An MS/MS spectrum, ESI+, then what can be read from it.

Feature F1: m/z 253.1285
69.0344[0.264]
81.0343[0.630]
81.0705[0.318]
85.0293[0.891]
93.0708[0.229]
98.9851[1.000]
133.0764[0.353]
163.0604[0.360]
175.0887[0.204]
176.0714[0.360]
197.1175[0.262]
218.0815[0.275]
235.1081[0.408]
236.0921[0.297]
Small ions: 133.0764 C8H9N2+, 93.0708 C7H9+, 85.0293 C4H5O2+. Formula: undetermined. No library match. Elutes at 17.8 min.

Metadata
Organism: Cyrtopodium glutiniferum
MS platform: Q Exactive Plus
Preparation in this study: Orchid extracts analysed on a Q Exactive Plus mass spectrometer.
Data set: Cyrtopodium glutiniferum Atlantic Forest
